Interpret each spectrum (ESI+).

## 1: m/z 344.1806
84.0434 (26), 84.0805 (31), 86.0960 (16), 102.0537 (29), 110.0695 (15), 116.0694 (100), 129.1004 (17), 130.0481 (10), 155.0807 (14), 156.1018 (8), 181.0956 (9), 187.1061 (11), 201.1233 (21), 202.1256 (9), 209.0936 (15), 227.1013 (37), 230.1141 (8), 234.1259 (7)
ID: The ion is C15H26N3O6+. A better scan would help confirm this. Retention time: 1.2 min.

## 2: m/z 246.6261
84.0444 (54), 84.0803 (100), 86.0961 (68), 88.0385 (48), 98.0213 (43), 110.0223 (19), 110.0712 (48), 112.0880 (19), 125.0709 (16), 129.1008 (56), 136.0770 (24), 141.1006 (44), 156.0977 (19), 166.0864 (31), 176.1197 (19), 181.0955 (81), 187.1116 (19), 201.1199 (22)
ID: No confident match or formula. Retention time: 1.3 min.

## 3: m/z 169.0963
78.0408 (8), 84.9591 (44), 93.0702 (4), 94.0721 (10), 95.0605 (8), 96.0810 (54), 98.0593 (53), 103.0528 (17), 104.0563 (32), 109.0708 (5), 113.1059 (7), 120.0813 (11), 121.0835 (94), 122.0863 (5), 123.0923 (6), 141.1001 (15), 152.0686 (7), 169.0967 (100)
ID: The ion is C8H13N2O2+. A better scan would help confirm this. Retention time: 1.3 min.

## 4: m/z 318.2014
84.0432 (5), 84.0811 (8, C5H10N+), 86.0957 (100, C5H12N+), 87.0974 (12), 110.0718 (6, C5H8N3+), 128.1068 (5, C7H14NO+), 136.0744 (5), 137.1095 (4), 143.0825 (5), 143.1169 (19, C7H15N2O+), 148.0579 (6), 166.0650 (5, C12H8N+), 173.1288 (51, C8H17N2O2+), 185.1618 (18), 187.0744 (5), 201.1150 (5), 215.1397 (14, C10H19N2O3+), 219.1316 (7)
ID: Ion C14H28N3O5+, likely [M+H]+ of C14H27N3O5; structure open. Estimated probability 0.85. Retention time: 1.3 min.
Candidates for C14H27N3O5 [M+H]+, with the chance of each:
  Val-Leu-Ser, CC(C)CC(NC(=O)C(N)C(C)C)C(=O)NC(CO)C(=O)O: 0.07
  Leu-Ser-Val, CC(C)CC(N)C(=O)NC(CO)C(=O)NC(C(=O)O)C(C)C: 0.04
  Ser-Leu-Val, CC(C)CC(NC(=O)C(N)CO)C(=O)NC(C(=O)O)C(C)C: 0.04
  Val-Ile-Ser, CCC(C)C(NC(=O)C(N)C(C)C)C(=O)NC(CO)C(=O)O: 0.03
  not listed: 0.82

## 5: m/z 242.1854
84.0421 (14), 84.0798 (100, C5H10N+), 86.0966 (24, C5H12N+), 96.0795 (22), 110.0677 (23), 112.0747 (16), 113.0349 (24, C4H5N2O2+), 113.1050 (26), 115.0874 (12, C5H11N2O+), 127.0499 (24, C5H7N2O2+), 129.1001 (37), 130.0930 (12), 141.1028 (38, C7H13N2O+), 152.1422 (16), 197.1270 (18), 197.1679 (20), 225.1586 (51, C12H21N2O2+ (NH3 lost)), 226.1645 (14)
ID: The ion is C12H24N3O2+. A better scan would help confirm this. Estimated probability 0.92. Retention time: 1.3 min.
Candidates, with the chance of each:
  H-Lys-Leu-OH, CC(C)CC(NC(=O)C(N)CCCCN)C(=O)O as [M+H-H2O]+: 0.12
  3-(4-aminobutyl)-6-(2-methylpropyl)piperazine-2,5-dione, CC(C)CC1NC(=O)C(CCCCN)NC1=O as [M+H]+: 0.04
  Lysyl-Isoleucine, CCC(C)C(NC(=O)C(N)CCCCN)C(=O)O as [M+H-H2O]+: 0.03
  not listed: 0.81

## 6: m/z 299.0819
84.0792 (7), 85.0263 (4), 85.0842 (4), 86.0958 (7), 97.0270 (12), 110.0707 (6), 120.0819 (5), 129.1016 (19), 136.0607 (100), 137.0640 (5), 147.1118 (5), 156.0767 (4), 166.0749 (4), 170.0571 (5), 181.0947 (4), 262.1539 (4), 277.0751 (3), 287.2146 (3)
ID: By mass alone: 110.0707 C5H8N3+, 86.0958 C5H12N+. Retention time: 1.3 min.

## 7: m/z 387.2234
84.0440 (33, C4H6NO+), 84.0798 (11, C5H10N+), 86.0950 (33), 101.0712 (8, C4H9N2O+), 102.0531 (15), 110.0715 (14, C5H8N3+), 115.0872 (6, C5H11N2O+), 128.1050 (14), 129.1032 (9, C6H13N2O+), 148.0580 (13), 152.1044 (9), 173.1293 (29, C8H17N2O2+), 174.1329 (5), 187.1067 (100, C8H15N2O3+), 188.1108 (6), 197.1279 (13, C10H17N2O2+), 215.1373 (13), 243.1334 (7, C11H19N2O4+)
ID: Ion formula probably C17H31N4O6+. Estimated probability 0.67. Retention time: 1.3 min.

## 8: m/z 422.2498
82.0634 (17), 84.0808 (92, C5H10N+), 110.0725 (23), 127.0867 (16, C6H11N2O+), 129.1012 (19), 136.0753 (42, C8H10NO+), 157.1000 (27), 169.0986 (16), 174.0752 (17, C7H12NO4+), 187.1059 (18), 195.1505 (42), 210.1100 (17), 221.1272 (21, C12H17N2O2+), 230.1385 (33, C11H20NO4+), 241.1537 (100, C12H21N2O3+), 242.1586 (25), 249.1224 (19), 338.1980 (17)
ID: Ion C18H36N3O8+, likely [M+H]+ of C18H35N3O8; structure open. Class: Carboxylic acids and derivatives. A better scan would help confirm this. Estimated probability 0.75. Retention time: 1.3 min.

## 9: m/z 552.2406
86.0976 (26), 148.0588 (18), 159.0762 (22, C6H11N2O3+), 164.1061 (23, C10H14NO+), 176.1083 (17), 195.1456 (17), 215.1361 (32), 221.1250 (28), 230.1380 (48, C11H20NO4+), 293.1502 (100, C15H21N2O4+), 294.1548 (17), 310.1279 (28, C15H20NO6+), 321.1450 (38), 355.1141 (30), 468.1979 (64, C21H30N3O9+ (CH8O4 lost)), 480.1922 (15, C19H32N2O12+•), 498.2111 (36, C22H32N3O10+ (3 H2O lost)), 516.2197 (18, C22H34N3O11+ (2 H2O lost))
ID: Ion C22H38N3O13+, likely [M+H]+ of C22H37N3O13; structure open. A better scan would help confirm this. Estimated probability 0.71. Retention time: 1.3 min.

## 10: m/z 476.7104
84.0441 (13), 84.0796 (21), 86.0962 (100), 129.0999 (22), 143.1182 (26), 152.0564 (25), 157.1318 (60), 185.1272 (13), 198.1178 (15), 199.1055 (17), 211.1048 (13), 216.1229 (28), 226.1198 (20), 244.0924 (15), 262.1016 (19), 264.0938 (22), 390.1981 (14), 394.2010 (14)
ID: By mass alone: 143.1182 C7H15N2O+, 86.0962 C5H12N+, 84.0441 C4H6NO+. Often a marker: 86.0962 (leucine or isoleucine immonium); isomers are possible. Retention time: 1.3 min.

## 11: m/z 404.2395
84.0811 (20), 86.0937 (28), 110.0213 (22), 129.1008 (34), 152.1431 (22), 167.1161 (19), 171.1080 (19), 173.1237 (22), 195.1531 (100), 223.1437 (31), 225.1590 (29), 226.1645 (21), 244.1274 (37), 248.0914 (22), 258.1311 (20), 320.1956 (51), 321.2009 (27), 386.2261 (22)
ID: The ion is C18H34N3O7+. A better scan would help confirm this. Retention time: 1.3 min.

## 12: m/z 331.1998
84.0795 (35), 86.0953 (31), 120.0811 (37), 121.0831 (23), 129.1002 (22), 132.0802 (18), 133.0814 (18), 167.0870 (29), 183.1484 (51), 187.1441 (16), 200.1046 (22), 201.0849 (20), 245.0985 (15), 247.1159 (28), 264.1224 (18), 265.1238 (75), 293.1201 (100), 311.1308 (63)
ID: Ion formula probably C14H27N4O5+. A better scan would help confirm this. Retention time: 1.4 min.

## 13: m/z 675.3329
84.0801 (7, C5H10N+), 112.0894 (9), 157.1101 (8), 226.1160 (11), 227.0994 (13), 229.1164 (11), 241.1253 (8), 263.1095 (11, C7H15N6O5+), 277.0977 (9), 291.1210 (7), 511.2494 (9), 528.2758 (12), 529.2680 (9), 530.2595 (12), 546.2809 (10), 589.2673 (11, C23H39N7O11+•), 658.3220 (9), 675.3334 (100, C27H47N8O12+ precursor)
ID: Ion formula probably C27H47N8O12+. A better scan would help confirm this. Estimated probability 0.67. Retention time: 1.4 min.
Candidates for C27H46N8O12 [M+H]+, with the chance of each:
  CC(C)CC(NC(=O)C(CCC(=O)O)NC(=O)C(N)CCCN=C(N)N)C(=O)NC(CCC(=O)O)C(=O)NC(CCC(=O)O)C(=O)O: 0.10
  CCC(C)C(NC(=O)C(CCC(=O)O)NC(=O)C(N)CCCNC(=N)N)C(=O)NC(CCC(=O)O)C(=O)NC(CCC(=O)O)C(=O)O (in silico): 0.03
  not listed: 0.87

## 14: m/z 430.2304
84.0425 (16), 86.0591 (27), 86.0956 (98, C5H12N+), 101.0720 (21), 110.0724 (23), 120.0815 (24, C8H10N+), 127.0476 (30), 129.0998 (42), 130.0488 (52), 143.0805 (58), 143.1158 (19), 147.0773 (40, C5H11N2O3+), 148.0579 (15), 152.0802 (19), 171.0750 (100, C5H9N5O2+•), 187.1035 (15), 197.0997 (15), 229.1136 (14, C5H17N4O6+)
ID: Ion C18H32N5O7+, likely [M+H]+ of C18H31N5O7; structure open. A better scan would help confirm this. Estimated probability 0.92. Retention time: 1.4 min.

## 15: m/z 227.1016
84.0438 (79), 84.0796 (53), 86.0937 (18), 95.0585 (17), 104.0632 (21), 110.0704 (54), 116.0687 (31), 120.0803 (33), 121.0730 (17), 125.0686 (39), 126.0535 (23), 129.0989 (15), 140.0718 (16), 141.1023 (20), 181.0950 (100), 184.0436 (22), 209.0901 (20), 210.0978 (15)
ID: The ion is C10H15N2O4+. A better scan would help confirm this. Retention time: 1.4 min.

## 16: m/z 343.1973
84.0440 (29, C4H6NO+), 84.0788 (14), 86.0952 (58), 102.0541 (27, C4H8NO2+), 110.0705 (9, C5H8N3+), 111.0929 (11), 116.0700 (100, C5H10NO2+), 127.0859 (54, C6H11N2O+), 129.1006 (21), 155.0819 (19, C7H11N2O2+), 167.0780 (9), 187.1062 (77), 188.1073 (9), 201.1225 (34, C9H17N2O3+), 212.1376 (9), 227.1012 (49, C10H15N2O4+), 230.1121 (14), 244.1270 (11)
ID: Ion C15H27N4O5+, likely [M+H]+ of C15H26N4O5; structure open. Estimated probability 0.73. Retention time: 1.4 min.

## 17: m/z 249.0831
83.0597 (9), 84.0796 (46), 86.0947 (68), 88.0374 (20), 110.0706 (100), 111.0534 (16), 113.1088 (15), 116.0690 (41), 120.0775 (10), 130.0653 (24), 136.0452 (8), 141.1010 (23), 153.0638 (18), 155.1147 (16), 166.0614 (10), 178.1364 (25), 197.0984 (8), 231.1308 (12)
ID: Ion formula probably C10H14N2NaO4+. A better scan would help confirm this. Retention time: 1.4 min.

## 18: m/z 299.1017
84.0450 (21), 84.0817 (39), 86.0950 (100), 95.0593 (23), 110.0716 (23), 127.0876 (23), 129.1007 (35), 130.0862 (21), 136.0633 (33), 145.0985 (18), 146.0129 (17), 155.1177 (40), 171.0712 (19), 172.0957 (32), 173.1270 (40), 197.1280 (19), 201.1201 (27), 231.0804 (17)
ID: By mass alone: 84.0817 C5H10N+, 84.0450 C4H6NO+. Often a marker: 84.0817 (lysine or pipecolate immonium), 84.0450 (glutamate or glutamine fragment); isomers are possible. Retention time: 1.4 min.

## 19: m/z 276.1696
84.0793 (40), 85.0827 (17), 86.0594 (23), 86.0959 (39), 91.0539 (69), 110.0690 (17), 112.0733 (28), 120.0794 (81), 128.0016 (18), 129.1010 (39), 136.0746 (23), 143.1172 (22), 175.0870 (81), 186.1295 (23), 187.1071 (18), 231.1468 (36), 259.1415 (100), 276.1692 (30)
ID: Ion formula probably C15H22N3O2+. A better scan would help confirm this. Retention time: 1.5 min.

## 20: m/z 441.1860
84.0818 (28), 120.0800 (30, C8H10N+), 127.0849 (19), 130.0500 (31, C5H8NO3+), 136.0771 (38), 147.0750 (50), 169.1338 (26, C9H17N2O+), 195.0783 (20), 209.0939 (17), 216.1230 (24, C10H18NO4+), 242.0992 (34), 244.1295 (100), 245.1315 (37), 280.1157 (91), 281.1169 (51, C18H17O3+), 357.1479 (40), 405.1646 (49, C20H25N2O7+ (2 H2O lost)), 423.1776 (18, C20H27N2O8+ (H2O lost))
ID: Ion C20H29N2O9+, likely [M+H]+ of C20H28N2O9; structure open. A better scan would help confirm this. Estimated probability 0.83. Retention time: 1.5 min.
Candidates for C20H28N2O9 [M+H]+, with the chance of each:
  O=C(CNC(Cc1ccc(O)cc1)C(=O)N1CCCC1C(=O)O)C(O)C(O)C(O)CO (in silico): 0.06
  O=C(O)C1CCCN1C(=O)C(Cc1ccc(O)cc1)NCC1(O)OC(CO)C(O)C1O (in silico): 0.05
  not listed: 0.89

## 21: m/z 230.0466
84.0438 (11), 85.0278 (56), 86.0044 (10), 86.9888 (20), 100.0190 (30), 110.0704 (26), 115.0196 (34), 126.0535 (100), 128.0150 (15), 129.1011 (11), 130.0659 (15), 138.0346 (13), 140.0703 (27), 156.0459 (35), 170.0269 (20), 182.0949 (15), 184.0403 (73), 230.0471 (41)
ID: Ion formula probably C9H12NO4S+. A better scan would help confirm this. Retention time: 1.5 min.

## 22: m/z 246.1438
86.0959 (100, C5H12N+), 87.0336 (6), 87.0983 (14), 88.0371 (7), 98.0956 (7, C6H12N+), 98.9731 (7), 104.0523 (9), 110.0707 (8, C5H8N3+), 115.0507 (11, C4H7N2O2+), 116.0696 (39, C5H10NO2+), 120.0804 (10, C8H10N+), 125.0697 (9), 129.1012 (17), 132.1006 (39), 133.1042 (9), 141.0998 (8), 143.1171 (29, C7H15N2O+), 213.1432 (7)
ID: Ion C10H20N3O4+, likely [M+H]+ of C10H19N3O4; structure open. A better scan would help confirm this. Estimated probability 0.92. Retention time: 1.5 min.
Candidates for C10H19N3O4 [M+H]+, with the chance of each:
  Gly-Gly-Ile, CCC(C)C(NC(=O)CNC(=O)CN)C(=O)O: 0.25
  Gly-Gly-Leu, CC(C)CC(NC(=O)CNC(=O)CN)C(=O)O: 0.08
  not listed: 0.67

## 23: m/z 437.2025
82.0649 (16, C5H8N+), 110.0704 (13, C5H8N3+), 129.1007 (13), 136.0750 (100, C8H10NO+), 137.0781 (12), 147.0755 (15, C5H11N2O3+), 156.0714 (12), 203.1019 (73, C8H15N2O4+), 207.1122 (27, C11H15N2O2+), 229.1299 (21, C9H17N4O3+), 244.1275 (22), 257.1234 (15, C10H17N4O4+), 274.1839 (17), 280.1139 (27, C9H18N3O7+), 352.1828 (15), 354.1828 (51), 357.1382 (25), 366.1826 (14)
ID: Ion formula probably C20H29N4O7+. A better scan would help confirm this. Estimated probability 0.76. Retention time: 1.5 min.

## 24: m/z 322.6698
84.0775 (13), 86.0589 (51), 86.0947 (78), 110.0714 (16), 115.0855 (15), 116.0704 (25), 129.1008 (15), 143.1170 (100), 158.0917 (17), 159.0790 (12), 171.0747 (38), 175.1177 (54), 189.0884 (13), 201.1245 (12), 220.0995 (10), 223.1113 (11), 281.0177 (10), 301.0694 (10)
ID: By mass alone: 116.0704 C5H10NO2+. Retention time: 1.5 min.

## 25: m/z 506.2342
116.0701 (19, C5H10NO2+), 150.0912 (28, C9H12NO+), 180.0647 (18, C9H10NO3+), 182.1170 (18, C10H16NO2+), 207.1096 (13), 212.1275 (15, C11H18NO3+), 216.1217 (87, C10H18NO4+), 217.1263 (15), 225.1221 (18, C11H17N2O3+), 227.1033 (11, C10H15N2O4+), 279.1331 (100, C14H19N2O4+), 280.1383 (14), 281.1476 (12), 307.1268 (65), 309.1441 (13, C15H21N2O5+), 323.1201 (15), 355.1566 (19), 422.1923 (28, C20H28N3O7+ (CH8O4 lost))
ID: Ion C21H36N3O11+, likely [M+H]+ of C21H35N3O11; structure open. Estimated probability 0.74. Retention time: 1.5 min.
Candidates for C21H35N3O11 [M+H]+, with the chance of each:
  CC(C)C(NCC(=O)C(O)C(O)C(O)CO)C(=O)NC(CCC(=O)O)C(=O)N1CCCC1C(=O)O (in silico): 0.13
  not listed: 0.87

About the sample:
Sample origin: Cutibacterium acnes
Mass spectrometer: maXis
Study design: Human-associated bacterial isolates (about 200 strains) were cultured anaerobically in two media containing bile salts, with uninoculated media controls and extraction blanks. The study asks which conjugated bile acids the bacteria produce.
This injection: time: 72 h anaerobic incubation; strain: Propionibacterium acnes SK137; medium: reinforced clostridial medium with bile salts; extract: methanol; method: polar C18 reverse phase, positive ESI, maXis Q-ToF; material: bacterial culture
Title: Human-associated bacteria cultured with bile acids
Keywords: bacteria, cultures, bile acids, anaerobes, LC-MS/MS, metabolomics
